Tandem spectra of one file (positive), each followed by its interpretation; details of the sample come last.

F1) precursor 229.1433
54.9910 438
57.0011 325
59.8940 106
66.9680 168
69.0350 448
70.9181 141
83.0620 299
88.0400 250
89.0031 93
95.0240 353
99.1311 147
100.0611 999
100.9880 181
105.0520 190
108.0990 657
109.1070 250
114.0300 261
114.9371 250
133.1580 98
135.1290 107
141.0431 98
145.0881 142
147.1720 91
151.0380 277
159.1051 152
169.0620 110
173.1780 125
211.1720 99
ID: Best ion formula, uncertain: C12H21O4+. Another ion of the same compound would help confirm this. Observed at 20.1 min.

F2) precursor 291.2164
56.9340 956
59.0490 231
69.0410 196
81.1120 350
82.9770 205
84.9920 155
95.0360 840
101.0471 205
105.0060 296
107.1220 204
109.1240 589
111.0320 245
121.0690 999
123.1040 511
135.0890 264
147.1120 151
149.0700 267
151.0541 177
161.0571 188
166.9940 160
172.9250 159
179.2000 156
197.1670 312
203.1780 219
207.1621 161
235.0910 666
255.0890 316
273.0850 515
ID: Formula: undetermined. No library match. Observed at 20.1 min.

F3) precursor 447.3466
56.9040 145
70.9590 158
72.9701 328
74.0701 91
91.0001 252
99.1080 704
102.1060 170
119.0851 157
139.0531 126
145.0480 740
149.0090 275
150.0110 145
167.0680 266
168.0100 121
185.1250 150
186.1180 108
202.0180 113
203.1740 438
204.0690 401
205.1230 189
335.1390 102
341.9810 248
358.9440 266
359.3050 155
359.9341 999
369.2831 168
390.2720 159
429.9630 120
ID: Best ion formula, uncertain: C28H47O4+. Much of the strong signal is not assigned to this ion. Observed at 20.1 min.

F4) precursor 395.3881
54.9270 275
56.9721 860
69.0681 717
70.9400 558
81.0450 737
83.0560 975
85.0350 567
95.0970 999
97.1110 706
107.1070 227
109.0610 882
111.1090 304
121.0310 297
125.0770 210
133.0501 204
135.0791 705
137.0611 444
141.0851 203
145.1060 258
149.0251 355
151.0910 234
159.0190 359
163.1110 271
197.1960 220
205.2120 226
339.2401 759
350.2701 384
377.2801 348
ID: Formula: undetermined. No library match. Observed at 20.1 min.

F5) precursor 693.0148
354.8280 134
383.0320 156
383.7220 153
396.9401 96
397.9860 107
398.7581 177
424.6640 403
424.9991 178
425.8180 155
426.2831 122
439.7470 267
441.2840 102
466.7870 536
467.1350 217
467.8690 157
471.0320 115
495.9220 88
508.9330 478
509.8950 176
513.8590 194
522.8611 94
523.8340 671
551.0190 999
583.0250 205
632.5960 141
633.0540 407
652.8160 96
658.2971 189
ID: Reads as inorganic or metal-containing ion. Observed at 20.2 min.

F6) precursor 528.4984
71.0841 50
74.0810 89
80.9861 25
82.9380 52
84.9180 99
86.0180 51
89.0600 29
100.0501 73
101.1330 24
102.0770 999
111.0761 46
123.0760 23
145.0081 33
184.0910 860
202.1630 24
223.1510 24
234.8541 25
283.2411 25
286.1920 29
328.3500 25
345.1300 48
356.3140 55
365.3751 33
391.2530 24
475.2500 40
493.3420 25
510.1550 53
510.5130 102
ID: Best ion formula, uncertain: C32H66NO4+. Observed at 20.2 min.

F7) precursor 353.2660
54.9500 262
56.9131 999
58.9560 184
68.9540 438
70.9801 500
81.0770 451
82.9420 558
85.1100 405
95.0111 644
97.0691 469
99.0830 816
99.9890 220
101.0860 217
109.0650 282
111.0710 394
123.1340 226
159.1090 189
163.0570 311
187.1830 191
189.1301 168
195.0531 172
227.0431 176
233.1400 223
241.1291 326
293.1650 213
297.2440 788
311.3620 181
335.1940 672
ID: Formula: undetermined. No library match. Observed at 20.2 min.

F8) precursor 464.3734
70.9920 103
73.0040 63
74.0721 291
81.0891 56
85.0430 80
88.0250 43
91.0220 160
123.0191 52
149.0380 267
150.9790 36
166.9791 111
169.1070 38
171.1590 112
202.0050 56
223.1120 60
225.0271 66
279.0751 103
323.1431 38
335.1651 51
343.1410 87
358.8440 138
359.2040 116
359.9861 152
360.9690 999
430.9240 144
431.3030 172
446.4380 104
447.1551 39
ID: Best ion formula, uncertain: C28H50NO4+. Much of the strong signal is not assigned to this ion. Observed at 20.2 min.

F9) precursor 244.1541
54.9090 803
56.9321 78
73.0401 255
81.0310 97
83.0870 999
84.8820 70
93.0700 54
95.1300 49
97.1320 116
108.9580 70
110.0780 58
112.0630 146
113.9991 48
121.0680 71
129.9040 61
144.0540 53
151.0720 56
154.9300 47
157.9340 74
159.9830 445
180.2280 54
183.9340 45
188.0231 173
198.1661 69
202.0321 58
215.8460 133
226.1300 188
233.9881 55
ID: Best ion formula, uncertain: C12H22NO4+. Much of the strong signal is not assigned to this ion. Observed at 20.3 min.

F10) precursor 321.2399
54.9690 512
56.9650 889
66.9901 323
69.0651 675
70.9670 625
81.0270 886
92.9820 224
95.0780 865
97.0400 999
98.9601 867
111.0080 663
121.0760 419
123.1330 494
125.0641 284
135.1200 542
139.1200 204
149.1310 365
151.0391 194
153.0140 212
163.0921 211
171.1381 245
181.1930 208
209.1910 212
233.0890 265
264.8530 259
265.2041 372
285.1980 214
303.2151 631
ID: Formula: undetermined. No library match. Observed at 20.3 min.

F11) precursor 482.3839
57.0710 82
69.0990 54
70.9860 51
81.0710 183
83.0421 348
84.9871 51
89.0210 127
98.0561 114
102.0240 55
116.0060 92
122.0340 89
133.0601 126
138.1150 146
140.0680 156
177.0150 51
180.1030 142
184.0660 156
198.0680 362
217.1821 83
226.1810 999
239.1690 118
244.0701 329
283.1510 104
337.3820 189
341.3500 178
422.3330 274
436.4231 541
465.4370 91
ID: Best ion formula, uncertain: C28H52NO5+. Another ion of the same compound would help confirm this. Observed at 20.3 min.

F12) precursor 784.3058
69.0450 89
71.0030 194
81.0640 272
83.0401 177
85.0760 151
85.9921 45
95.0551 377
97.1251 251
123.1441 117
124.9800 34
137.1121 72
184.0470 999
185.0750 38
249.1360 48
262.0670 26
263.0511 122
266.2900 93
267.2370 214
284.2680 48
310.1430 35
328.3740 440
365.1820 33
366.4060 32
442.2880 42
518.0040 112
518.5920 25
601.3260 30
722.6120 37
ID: Formula: undetermined. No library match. Observed at 20.3 min.

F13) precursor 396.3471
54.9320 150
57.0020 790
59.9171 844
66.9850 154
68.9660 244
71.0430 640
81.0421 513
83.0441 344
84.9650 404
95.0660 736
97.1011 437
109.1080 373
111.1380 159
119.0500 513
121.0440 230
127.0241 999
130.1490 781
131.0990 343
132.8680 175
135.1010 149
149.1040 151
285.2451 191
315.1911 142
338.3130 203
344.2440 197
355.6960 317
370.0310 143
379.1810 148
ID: Formula: undetermined. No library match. Observed at 20.4 min.

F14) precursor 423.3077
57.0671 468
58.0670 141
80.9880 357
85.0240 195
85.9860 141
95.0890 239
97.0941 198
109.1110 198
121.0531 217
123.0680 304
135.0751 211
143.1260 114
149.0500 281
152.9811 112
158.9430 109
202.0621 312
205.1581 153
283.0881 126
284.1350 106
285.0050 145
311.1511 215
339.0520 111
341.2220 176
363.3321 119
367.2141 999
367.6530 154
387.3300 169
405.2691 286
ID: Precursor loses HCl to 387.3300. Formula: undetermined. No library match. Observed at 20.4 min.

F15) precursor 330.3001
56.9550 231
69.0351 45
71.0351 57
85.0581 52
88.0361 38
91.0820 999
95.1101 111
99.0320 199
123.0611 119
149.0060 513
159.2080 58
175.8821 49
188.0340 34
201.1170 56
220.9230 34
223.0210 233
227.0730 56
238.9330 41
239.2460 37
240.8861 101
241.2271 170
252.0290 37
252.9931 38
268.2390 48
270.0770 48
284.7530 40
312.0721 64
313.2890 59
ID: Best ion formula, uncertain: C19H40NO3+. Observed at 20.4 min.

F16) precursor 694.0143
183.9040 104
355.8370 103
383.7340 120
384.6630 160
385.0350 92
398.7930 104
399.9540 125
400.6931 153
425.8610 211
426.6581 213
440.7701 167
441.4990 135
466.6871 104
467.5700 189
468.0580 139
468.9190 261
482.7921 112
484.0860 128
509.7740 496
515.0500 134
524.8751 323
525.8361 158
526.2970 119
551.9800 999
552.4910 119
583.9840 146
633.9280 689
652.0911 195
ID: Reads as inorganic or metal-containing ion. Observed at 20.4 min.

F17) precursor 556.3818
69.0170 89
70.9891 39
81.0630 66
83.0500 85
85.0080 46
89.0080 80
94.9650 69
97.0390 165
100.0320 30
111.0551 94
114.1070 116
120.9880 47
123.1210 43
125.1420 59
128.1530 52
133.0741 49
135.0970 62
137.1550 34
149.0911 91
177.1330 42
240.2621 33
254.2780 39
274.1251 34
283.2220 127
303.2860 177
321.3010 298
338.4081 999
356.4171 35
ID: Formula: undetermined. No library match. Observed at 20.4 min.

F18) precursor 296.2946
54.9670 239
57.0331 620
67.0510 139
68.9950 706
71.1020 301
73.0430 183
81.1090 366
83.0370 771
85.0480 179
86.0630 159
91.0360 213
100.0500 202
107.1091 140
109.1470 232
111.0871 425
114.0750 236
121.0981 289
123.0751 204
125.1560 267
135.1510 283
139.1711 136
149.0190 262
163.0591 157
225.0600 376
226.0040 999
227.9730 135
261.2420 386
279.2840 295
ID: Formula: undetermined. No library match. Observed at 20.4 min.

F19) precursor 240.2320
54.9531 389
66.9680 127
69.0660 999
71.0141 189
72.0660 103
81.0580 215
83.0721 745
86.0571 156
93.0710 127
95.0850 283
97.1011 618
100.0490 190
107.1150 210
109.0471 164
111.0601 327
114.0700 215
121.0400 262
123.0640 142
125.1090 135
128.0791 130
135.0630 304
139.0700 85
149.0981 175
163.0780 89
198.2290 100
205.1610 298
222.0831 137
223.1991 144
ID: Best ion formula, uncertain: C15H30NO+. Much of the strong signal is not assigned to this ion. Observed at 20.4 min.

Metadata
Organism or sample type: Homo sapiens
Mass spectrometer: Orbitrap Eclipse
Sample: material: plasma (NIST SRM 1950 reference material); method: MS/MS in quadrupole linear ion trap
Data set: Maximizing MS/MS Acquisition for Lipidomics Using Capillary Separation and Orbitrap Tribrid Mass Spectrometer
